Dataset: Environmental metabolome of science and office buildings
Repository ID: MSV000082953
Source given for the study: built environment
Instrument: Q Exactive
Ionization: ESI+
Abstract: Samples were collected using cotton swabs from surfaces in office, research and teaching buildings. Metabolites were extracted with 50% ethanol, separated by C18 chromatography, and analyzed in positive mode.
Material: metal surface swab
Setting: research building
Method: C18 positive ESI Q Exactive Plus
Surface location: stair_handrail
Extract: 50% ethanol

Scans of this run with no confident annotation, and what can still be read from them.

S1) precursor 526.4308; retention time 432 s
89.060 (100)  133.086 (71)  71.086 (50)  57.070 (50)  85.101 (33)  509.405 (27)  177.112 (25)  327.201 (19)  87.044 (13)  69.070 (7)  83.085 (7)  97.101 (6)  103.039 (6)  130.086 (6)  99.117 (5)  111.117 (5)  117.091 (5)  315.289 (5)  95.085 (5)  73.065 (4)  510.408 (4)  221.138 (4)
Fragment formulas: 509.405 C27H57O8+, 327.201 C14H31O8+, 87.044 C4H7O2+, 85.101 C6H13+, 71.086 C5H11+, 57.070 C4H9+. Tentatively CCCCCCCCCCCCCOCCOCCOCCOCCOCCOCCOCCO or a related isomer (C27H56O8, [M+NH4]+). Likely class: Organooxygen compounds. Estimated probability 0.67.
Ranked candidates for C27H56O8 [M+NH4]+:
  67% CCCCCCCCCCCCCOCCOCCOCCOCCOCCOCCOCCO
  4% CC(C)CCCCCCCCCCOCCOCCOCCOCCOCCOCCOCCO
  29% none of these

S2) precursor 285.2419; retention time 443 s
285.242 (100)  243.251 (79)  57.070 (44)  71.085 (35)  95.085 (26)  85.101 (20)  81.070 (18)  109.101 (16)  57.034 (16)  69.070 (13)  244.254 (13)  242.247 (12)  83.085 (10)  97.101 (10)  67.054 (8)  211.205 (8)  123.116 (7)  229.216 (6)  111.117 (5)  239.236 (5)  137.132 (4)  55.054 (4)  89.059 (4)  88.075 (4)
Ion formula C17H33O3+; adduct and structure open. A better scan would help confirm this. Estimated probability 0.94.

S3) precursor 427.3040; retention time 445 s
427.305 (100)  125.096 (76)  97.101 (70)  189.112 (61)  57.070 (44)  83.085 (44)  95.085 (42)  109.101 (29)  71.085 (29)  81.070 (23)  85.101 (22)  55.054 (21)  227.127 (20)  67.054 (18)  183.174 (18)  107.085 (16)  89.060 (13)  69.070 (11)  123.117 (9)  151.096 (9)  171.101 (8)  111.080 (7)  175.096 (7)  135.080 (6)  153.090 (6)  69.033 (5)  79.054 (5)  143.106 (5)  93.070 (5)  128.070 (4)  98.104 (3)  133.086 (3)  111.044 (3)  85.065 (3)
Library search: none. Formula candidates: C24H43O6+ (score 0.85, explains 100%). The first would be C24H42O6 as [M+H]+. By mass alone: 125.096 C8H13O+, 109.101 C8H13+, 97.101 C7H13+, 95.085 C7H11+, 83.085 C6H11+, 81.070 C6H9+, 71.085 C5H11+, 57.070 C4H9+.
